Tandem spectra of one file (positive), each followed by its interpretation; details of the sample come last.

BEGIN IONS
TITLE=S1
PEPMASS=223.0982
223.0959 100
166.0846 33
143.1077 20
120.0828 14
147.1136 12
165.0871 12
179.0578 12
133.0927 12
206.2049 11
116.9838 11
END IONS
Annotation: Tentative composition C12H15O4+. This scan alone may not settle the call. RT 1.1 min.

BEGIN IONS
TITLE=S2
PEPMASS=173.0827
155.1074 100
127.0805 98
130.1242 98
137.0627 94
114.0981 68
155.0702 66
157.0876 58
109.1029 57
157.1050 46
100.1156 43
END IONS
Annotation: Mass differences fit 2 H2O to 137.0627. RT 1.1 min.

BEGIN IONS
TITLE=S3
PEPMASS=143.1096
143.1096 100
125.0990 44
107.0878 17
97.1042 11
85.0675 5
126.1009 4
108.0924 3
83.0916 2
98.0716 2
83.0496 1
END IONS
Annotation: Mass differences fit H2O to 125.0990, 2 H2O to 107.0878, CH2O2 to 97.1042. RT 1.1 min.

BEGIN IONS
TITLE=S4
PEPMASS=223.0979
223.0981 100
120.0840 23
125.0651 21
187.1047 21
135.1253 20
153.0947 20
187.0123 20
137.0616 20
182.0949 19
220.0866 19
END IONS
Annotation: Tentative composition C12H15O4+. This scan alone may not settle the call. Some main peaks are unassigned, so the spectrum may be mixed. RT 1.2 min.

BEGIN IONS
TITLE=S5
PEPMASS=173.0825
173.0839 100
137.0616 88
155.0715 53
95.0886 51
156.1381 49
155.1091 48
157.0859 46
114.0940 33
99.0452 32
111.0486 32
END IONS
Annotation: Tentative composition C8H13O4+. Some main peaks are unassigned, so the spectrum may be mixed. RT 1.2 min.

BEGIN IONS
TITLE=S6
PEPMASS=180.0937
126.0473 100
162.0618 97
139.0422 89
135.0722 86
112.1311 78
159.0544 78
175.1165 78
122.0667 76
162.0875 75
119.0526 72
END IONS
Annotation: Mass differences fit CH3NO to 135.0722. RT 1.2 min.

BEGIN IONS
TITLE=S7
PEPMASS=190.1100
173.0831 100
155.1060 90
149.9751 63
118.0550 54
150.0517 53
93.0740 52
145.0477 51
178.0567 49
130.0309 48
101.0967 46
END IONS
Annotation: Tentative composition C8H16NO4+. This scan alone may not settle the call. Some main peaks are unassigned, so the spectrum may be mixed. RT 1.2 min.

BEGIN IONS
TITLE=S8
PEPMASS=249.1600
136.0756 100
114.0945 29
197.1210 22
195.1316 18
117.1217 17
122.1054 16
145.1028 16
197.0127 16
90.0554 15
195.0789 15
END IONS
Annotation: Fragments with one fitting formula: 145.1028 C11H13+, 90.0554 C3H8NO2+. Candidate ion formulas, none certain: C14H21N2O2+ (35% of fragment height). RT 1.2 min.

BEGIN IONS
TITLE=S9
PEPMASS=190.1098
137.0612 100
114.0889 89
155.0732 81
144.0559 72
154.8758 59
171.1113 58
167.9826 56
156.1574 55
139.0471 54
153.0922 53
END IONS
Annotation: The ion is C8H16NO4+. This scan alone may not settle the call. Some main peaks are unassigned, so the spectrum may be mixed. RT 1.2 min.

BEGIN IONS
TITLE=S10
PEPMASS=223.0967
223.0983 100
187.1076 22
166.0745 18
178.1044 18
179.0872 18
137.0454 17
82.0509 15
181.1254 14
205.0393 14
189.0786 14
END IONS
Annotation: Tentative composition C12H15O4+. This scan alone may not settle the call. Some main peaks are unassigned, so the spectrum may be mixed. RT 1.3 min.

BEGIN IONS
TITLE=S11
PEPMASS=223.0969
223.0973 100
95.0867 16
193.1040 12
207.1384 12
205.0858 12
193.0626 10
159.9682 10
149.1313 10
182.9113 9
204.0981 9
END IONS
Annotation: Tentative composition C10H16NaO4+. Another ion of the same compound would help confirm this. RT 1.3 min.

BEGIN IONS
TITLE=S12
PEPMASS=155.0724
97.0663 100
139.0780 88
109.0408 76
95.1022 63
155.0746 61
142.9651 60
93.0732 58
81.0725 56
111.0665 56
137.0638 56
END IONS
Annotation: Mass differences fit C2H2O3 to 81.0725. RT 1.3 min.

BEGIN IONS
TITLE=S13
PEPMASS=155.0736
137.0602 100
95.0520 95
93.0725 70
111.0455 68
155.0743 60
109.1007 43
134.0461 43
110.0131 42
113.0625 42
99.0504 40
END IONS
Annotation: Mass differences fit C2H2O to 113.0625, C2H4O2 to 95.0520. RT 1.4 min.

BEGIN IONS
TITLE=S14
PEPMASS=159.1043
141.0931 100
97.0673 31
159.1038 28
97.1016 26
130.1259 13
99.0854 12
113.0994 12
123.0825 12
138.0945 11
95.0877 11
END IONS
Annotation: Mass differences fit H2O to 141.0931, 2 H2O to 123.0825, CH2O2 to 113.0994, CH2O2 + H2O to 95.0877. Fragments with one fitting formula: 97.0673 C6H9O+, 95.0877 C7H11+. RT 1.4 min.

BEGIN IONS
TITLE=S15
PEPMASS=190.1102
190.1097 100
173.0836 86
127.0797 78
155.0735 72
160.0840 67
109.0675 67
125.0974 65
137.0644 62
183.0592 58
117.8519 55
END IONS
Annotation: The ion is C8H16NO4+. This scan alone may not settle the call. Some main peaks are unassigned, so the spectrum may be mixed. RT 1.4 min.

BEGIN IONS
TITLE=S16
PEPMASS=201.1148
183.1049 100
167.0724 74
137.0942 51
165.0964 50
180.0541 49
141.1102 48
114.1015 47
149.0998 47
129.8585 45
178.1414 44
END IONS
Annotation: Tentative composition C10H17O4+. This scan alone may not settle the call. Some main peaks are unassigned, so the spectrum may be mixed. RT 1.4 min.

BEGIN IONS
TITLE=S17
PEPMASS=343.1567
163.0776 100 C10H11O2+
105.0361 25 C7H5O+
164.0815 20
183.1005 6
162.0770 5
93.0798 5
221.1259 4
341.1588 4
110.1404 4
227.1192 4
END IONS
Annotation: Tentatively Di(propylene glycol) dibenzoate, CC(COCC(C)OC(=O)c1ccccc1)OC(=O)c1ccccc1 (C20H22O5, [M+H]+). RT 1.4 min.
Chance of each structure for C20H22O5 [M+H]+: Di(propylene glycol) dibenzoate, CC(COCC(C)OC(=O)c1ccccc1)OC(=O)c1ccccc1 (61%) | 2-(2-benzoyloxypropoxy)propyl benzoate, CC(COC(=O)c1ccccc1)OCC(C)OC(=O)c1ccccc1 (9%) | 3-(3-benzoyloxypropoxy)propyl benzoate, O=C(OCCCOCCCOC(=O)c1ccccc1)c1ccccc1 (6%) | not listed (24%)

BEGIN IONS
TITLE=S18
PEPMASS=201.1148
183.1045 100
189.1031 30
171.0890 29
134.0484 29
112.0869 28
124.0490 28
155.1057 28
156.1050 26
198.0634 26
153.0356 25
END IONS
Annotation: Tentative composition C10H17O4+. This scan alone may not settle the call. Some main peaks are unassigned, so the spectrum may be mixed. RT 1.4 min.

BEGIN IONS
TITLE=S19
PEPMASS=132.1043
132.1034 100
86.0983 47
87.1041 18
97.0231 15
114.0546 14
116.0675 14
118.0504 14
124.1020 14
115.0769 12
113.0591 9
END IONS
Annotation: The ion is C6H14NO2+. This scan alone may not settle the call. RT 1.4 min.

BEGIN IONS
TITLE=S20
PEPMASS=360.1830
163.0776 100 C10H11O2+
105.0360 28 C7H5O+
164.0805 16
199.0640 11
181.0535 10
223.0779 6
111.0517 5
199.0980 5 C10H15O4+
303.0974 5
183.1014 5 C10H15O3+
END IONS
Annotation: Tentative composition C20H26NO5+. RT 1.5 min.

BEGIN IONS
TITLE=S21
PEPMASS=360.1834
163.0777 100 C10H11O2+
105.0359 18 C7H5O+
199.0616 11 C9H11O5+
164.0813 10
181.0503 10 C9H9O4+
179.0684 6
200.0938 6 C9H14NO4+
343.1569 5 C20H23O5+ (loss of NH3)
241.0711 4
164.1102 4
END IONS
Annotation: Tentative composition C20H26NO5+. RT 1.5 min.

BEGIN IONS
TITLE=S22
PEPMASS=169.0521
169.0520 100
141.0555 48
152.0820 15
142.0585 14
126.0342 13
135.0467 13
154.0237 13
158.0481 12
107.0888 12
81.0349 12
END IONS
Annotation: Tentative composition C8H9O4+. This scan alone may not settle the call. RT 1.5 min.

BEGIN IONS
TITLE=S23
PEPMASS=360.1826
163.0781 100 C10H11O2+
105.0359 15 C7H5O+
164.0817 12
199.0642 11
181.0540 6
343.0374 4
162.8142 4
135.0629 4
182.0574 4
285.0536 4
END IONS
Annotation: Ion C20H26NO5+, likely [M+H]+ of C20H25NO5; structure open. RT 1.5 min.

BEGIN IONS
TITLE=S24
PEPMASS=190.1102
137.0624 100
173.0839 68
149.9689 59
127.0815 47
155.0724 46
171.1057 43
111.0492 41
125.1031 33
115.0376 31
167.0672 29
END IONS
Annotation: The ion is C8H16NO4+. This scan alone may not settle the call. Some main peaks are unassigned, so the spectrum may be mixed. RT 1.5 min.

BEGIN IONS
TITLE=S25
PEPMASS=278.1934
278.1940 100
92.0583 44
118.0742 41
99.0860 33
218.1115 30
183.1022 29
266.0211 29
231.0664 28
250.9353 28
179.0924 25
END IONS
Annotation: Tentative composition C20H24N+. This scan alone may not settle the call. Some main peaks are unassigned, so the spectrum may be mixed. RT 1.5 min.

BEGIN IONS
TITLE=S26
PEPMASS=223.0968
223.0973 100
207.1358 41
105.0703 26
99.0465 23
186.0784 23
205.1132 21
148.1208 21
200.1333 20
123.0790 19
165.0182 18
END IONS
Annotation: Tentative composition C12H15O4+. This scan alone may not settle the call. RT 1.5 min.

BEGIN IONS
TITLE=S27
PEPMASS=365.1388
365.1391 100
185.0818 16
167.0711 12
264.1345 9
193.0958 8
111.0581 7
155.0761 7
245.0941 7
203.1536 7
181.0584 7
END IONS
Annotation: Tentative composition C20H22NaO5+. Another ion of the same compound would help confirm this. RT 1.6 min.

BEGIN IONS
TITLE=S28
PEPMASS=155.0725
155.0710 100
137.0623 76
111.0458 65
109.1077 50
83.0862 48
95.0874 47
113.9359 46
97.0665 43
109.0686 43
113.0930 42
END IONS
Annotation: Tentative composition C8H11O3+. RT 1.6 min.

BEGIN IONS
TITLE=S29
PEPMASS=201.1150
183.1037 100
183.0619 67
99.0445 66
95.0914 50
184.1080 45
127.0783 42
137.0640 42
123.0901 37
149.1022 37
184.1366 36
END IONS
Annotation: Tentative composition C10H17O4+. This scan alone may not settle the call. Some main peaks are unassigned, so the spectrum may be mixed. RT 1.6 min.

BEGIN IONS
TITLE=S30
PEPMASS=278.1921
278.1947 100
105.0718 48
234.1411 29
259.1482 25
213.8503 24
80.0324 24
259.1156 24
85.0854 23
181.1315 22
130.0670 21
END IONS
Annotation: Tentative composition C20H24N+. Some main peaks are unassigned, so the spectrum may be mixed. RT 1.6 min.

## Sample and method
Organism: Homo sapiens
Mass spectrometer: maXis
Preparation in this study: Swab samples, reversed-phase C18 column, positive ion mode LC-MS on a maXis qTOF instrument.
Method: C18 column, positive mode, maXis
Material: swab, mouth
Title: Surferbiome Morocco
Accession: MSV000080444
